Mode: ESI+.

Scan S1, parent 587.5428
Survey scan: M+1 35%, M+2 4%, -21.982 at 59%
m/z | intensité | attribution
587.544 | 10 | C36H72N2NaO2+ (precursor)
385.266 | 5 | 
310.306 | 13 | C20H40NO+
284.183 | 9 | 
282.275 | 12 | C18H36NO+
266.102 | 4 | 
221.018 | 11 | 
203.107 | 4 | 
202.105 | 44 | 
184.168 | 8 | C11H22NO+
145.048 | 8 | 
141.100 | 7 | C7H13N2O+
133.085 | 6 | 
128.105 | 10 | C7H14NO+
124.119 | 4 | 
123.115 | 29 | C9H15+
103.093 | 9 | 
102.090 | 100 | C5H12NO+
Interpretation: C36H72N2NaO2+; most likely C36H72N2O2 as [M+Na]+. No structure assigned. Another ion of the same compound would help confirm this. Estimated probability 0.80. RT 4.2 min. Energy setting: 45.

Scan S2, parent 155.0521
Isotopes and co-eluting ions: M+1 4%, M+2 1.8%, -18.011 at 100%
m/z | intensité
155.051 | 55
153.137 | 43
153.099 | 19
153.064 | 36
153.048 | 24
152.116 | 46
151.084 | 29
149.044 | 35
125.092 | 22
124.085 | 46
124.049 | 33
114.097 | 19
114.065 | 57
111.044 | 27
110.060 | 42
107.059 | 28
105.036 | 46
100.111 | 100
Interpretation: No confident match or formula. RT 4.2 min. Energy setting: 10.

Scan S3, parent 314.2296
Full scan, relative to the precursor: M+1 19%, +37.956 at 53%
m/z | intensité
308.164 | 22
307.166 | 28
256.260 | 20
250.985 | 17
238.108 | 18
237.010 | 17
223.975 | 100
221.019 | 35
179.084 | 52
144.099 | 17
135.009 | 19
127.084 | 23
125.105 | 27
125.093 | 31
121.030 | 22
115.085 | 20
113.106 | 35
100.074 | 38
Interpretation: Ion formula C17H32NO4+; adduct and structure open. This scan alone may not settle the call. Some main peaks are unassigned, so the spectrum may be mixed. RT 4.2 min. Energy setting: 23.

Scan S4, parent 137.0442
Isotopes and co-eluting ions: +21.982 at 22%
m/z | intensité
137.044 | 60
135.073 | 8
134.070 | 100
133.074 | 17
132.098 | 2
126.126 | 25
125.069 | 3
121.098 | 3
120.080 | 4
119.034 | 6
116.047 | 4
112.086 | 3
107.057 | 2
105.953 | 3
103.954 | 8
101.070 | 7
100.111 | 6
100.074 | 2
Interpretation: Unknown. RT 4.2 min. Energy setting: 8.5.

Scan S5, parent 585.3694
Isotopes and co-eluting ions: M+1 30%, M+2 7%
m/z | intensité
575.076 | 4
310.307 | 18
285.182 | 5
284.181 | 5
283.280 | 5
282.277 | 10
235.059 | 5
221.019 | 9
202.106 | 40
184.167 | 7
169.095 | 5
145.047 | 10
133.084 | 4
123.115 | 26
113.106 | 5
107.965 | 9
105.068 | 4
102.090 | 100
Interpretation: Fragments with one fitting formula: 123.115 C9H15+, 113.106 C6H13N2+. RT 4.3 min. Energy setting: 44.

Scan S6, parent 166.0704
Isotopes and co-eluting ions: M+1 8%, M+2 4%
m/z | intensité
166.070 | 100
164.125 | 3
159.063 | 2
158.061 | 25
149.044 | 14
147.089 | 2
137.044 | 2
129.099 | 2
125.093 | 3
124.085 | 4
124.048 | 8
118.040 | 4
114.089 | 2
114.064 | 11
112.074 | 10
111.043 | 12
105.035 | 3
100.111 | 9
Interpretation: Ion formula probably C6H8N5O+. This scan alone may not settle the call. RT 4.3 min. Energy setting: 11.

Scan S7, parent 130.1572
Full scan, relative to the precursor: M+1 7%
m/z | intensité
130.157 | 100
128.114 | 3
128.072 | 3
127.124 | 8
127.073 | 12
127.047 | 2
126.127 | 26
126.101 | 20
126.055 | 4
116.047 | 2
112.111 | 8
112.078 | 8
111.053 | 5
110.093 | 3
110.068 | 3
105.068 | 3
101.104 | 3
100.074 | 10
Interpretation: No annotation. RT 4.4 min. Energy setting: 8.

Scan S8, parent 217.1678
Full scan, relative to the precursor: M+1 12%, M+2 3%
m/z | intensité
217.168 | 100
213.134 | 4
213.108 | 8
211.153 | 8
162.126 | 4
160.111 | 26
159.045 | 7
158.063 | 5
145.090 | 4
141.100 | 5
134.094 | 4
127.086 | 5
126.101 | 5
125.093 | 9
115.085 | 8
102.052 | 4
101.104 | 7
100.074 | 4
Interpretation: Fragments with one fitting formula: 162.126 C11H16N+, 160.111 C11H14N+. RT 4.4 min. Energy setting: 15.

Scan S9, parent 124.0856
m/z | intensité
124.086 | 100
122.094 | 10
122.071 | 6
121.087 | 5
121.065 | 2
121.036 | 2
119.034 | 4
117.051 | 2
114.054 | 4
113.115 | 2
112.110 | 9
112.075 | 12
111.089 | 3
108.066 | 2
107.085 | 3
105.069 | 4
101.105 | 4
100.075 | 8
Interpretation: Fragments with one fitting formula: 107.085 C8H11+. RT 4.4 min. Energy setting: 7.

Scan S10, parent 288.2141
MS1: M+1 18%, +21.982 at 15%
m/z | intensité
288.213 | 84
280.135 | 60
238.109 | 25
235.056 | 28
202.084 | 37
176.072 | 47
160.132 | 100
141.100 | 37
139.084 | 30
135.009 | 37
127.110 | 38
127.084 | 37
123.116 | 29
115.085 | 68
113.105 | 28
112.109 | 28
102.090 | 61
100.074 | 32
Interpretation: Ion formula probably C15H30NO4+. Some main peaks are unassigned, so the spectrum may be mixed. RT 4.4 min. Energy setting: 21.

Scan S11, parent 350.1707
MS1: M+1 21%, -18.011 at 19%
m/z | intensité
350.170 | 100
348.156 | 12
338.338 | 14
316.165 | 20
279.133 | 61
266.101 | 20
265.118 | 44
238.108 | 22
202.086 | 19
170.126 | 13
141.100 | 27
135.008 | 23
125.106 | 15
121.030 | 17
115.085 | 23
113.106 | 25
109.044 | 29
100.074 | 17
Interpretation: Fragments with one fitting formula: 125.106 C7H13N2+, 115.085 C5H11N2O+, 113.106 C6H13N2+. RT 4.4 min. Energy setting: 26.

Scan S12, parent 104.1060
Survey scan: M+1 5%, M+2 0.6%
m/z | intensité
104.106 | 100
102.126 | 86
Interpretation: Ion formula probably C5H14NO+. May be an in-source fragment. RT 4.4 min. Energy setting: 6.

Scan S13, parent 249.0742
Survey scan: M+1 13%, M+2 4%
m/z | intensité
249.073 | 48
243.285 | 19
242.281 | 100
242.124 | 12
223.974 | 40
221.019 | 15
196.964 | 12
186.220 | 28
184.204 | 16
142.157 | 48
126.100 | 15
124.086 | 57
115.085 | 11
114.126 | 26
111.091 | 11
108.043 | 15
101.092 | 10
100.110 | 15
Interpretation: Fragments with one fitting formula: 115.085 C5H11N2O+, 111.091 C6H11N2+, 100.110 C6H14N+. RT 4.4 min. Energy setting: 17.

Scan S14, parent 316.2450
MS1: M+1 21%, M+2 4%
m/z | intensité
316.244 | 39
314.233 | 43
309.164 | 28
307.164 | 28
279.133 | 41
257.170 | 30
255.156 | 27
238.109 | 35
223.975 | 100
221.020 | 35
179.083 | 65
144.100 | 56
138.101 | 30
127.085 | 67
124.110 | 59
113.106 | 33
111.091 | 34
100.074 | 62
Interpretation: Ion formula probably C17H34NO4+. This scan alone may not settle the call. Some main peaks are unassigned, so the spectrum may be mixed. RT 4.5 min. Energy setting: 23.

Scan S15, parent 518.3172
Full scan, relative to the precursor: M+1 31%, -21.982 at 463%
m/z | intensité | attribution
459.241 | 7 | 
321.143 | 6 | C14H26O6P+
266.103 | 10 | 
238.108 | 12 | 
221.019 | 7 | 
184.071 | 100 | 
166.061 | 7 | 
146.980 | 10 | C2H5NaO4P+
143.081 | 8 | 
141.100 | 11 | 
135.009 | 6 | 
133.084 | 7 | 
127.084 | 6 | 
124.998 | 15 | 
123.115 | 5 | 
113.106 | 7 | 
104.106 | 85 | C5H14NO+
100.074 | 8 | C5H10NO+
Interpretation: Ion formula probably C24H50NNaO7P+. Likely class: Glycerophospholipids. Estimated probability 0.63. RT 4.5 min. Energy setting: 39.

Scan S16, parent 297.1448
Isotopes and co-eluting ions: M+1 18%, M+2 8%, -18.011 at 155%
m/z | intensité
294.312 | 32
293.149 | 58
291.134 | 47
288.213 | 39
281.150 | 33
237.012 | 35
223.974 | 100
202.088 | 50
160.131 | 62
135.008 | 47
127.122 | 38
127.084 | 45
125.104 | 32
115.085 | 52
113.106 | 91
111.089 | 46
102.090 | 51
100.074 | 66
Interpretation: Fragments with one fitting formula: 127.122 C7H15N2+, 115.085 C5H11N2O+, 113.106 C6H13N2+. RT 4.5 min. Energy setting: 21.

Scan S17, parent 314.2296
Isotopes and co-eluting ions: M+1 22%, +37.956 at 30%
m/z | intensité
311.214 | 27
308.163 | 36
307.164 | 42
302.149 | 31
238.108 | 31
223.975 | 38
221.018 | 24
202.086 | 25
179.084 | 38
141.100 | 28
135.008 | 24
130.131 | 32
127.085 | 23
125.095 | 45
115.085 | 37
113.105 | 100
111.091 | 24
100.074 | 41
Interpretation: Fragments with one fitting formula: 111.091 C6H11N2+. RT 4.6 min. Energy setting: 23.

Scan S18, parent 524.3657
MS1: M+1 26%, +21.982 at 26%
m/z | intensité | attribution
519.289 | 6 | 
517.273 | 4 | 
282.277 | 4 | C18H36NO+
266.104 | 5 | 
238.108 | 7 | 
184.072 | 100 | C5H15NO4P+
169.095 | 4 | 
166.060 | 5 | 
146.980 | 8 | 
143.080 | 6 | 
141.100 | 10 | 
130.132 | 5 | 
129.101 | 5 | 
124.998 | 17 | C2H6O4P+
115.085 | 11 | 
113.106 | 15 | 
112.894 | 9 | 
104.106 | 76 | C5H14NO+
Interpretation: Ion formula C26H55NO7P+; adduct and structure open. Likely class: Glycerophospholipids. This scan alone may not settle the call. Estimated probability 0.97. RT 4.6 min. Energy setting: 39.

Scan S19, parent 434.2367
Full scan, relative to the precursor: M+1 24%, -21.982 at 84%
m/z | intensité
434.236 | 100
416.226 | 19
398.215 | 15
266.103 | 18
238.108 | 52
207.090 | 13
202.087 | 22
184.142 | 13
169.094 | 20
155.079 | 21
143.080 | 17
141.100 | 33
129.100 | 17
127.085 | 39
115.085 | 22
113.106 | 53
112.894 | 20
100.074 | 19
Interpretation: Precursor loses H2O to 416.226, 2 H2O to 398.215. Fragments with one fitting formula: 143.080 C6H11N2O2+, 115.085 C5H11N2O+, 113.106 C6H13N2+. RT 4.7 min. Energy setting: 32.

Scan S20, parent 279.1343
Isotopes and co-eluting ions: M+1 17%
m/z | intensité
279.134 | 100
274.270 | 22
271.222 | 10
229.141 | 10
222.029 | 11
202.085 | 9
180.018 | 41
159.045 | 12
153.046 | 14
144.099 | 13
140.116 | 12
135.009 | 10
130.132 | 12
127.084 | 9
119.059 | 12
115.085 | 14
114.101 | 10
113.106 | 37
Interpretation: Fragments with one fitting formula: 140.116 C7H14N3+, 119.059 C7H7N2+, 115.085 C5H11N2O+, 113.106 C6H13N2+. RT 4.7 min. Energy setting: 20.

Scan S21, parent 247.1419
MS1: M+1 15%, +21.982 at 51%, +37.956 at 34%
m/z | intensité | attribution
243.284 | 5 | 
242.283 | 22 | 
241.146 | 11 | 
224.120 | 6 | 
189.073 | 8 | 
188.068 | 86 | C11H10NO2+ (C3H9N lost)
186.219 | 5 | 
184.205 | 5 | 
170.057 | 8 | 
170.046 | 5 | 
147.062 | 9 | 
146.058 | 100 | C9H8NO+
144.079 | 16 | C10H10N+
142.157 | 12 | 
124.086 | 11 | 
118.064 | 13 | C8H8N+
114.126 | 5 | 
113.106 | 5 | C6H13N2+
Interpretation: Ion formula C14H19N2O2+; adduct and structure open. This scan alone may not settle the call. Estimated probability 0.98. RT 4.7 min. Energy setting: 17.

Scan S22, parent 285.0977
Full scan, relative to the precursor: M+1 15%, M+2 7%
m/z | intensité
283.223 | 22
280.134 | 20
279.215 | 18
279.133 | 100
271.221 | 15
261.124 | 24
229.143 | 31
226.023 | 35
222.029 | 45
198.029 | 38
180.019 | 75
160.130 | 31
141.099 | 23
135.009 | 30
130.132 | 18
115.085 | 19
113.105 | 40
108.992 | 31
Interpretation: Ion formula C14H18KN2O2+; adduct and structure open. Another ion of the same compound would help confirm this. Some main peaks are unassigned, so the spectrum may be mixed. RT 4.7 min. Energy setting: 20.

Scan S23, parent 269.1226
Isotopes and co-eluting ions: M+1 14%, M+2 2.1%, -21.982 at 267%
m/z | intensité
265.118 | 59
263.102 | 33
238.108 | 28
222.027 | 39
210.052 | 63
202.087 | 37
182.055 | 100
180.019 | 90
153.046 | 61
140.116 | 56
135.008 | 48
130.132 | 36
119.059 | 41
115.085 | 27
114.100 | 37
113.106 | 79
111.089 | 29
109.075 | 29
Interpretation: Ion formula probably C14H18N2NaO2+. Another ion of the same compound would help confirm this. RT 4.7 min. Energy setting: 19.

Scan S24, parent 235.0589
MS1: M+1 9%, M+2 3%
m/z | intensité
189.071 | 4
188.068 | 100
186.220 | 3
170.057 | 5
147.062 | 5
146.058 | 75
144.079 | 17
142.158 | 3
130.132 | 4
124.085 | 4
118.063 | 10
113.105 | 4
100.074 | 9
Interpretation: Unknown. RT 4.7 min. Energy setting: 16.

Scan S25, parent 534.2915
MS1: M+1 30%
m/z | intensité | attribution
282.277 | 12 | C18H36NO+
281.149 | 6 | 
266.102 | 6 | 
238.108 | 9 | 
185.075 | 5 | 
184.071 | 100 | 
166.061 | 5 | 
158.125 | 4 | 
146.981 | 6 | 
141.101 | 4 | 
130.132 | 6 | 
124.998 | 16 | 
115.085 | 8 | 
114.891 | 4 | 
113.106 | 12 | 
112.895 | 8 | 
104.106 | 75 | C5H14NO+
100.075 | 4 | 
Interpretation: Tentatively the lipid LPC 16:0 (C24H50NO7P, [M+K]+). Estimated probability 0.52. RT 4.7 min. Energy setting: 40.

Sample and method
Organism: Homo sapiens
MS platform: Agilent 6550 QTOF
Method: HILIC positive mode
Material: follicular fluid
Sample: sample source: Follicular fluid; fertility status: Control
Study: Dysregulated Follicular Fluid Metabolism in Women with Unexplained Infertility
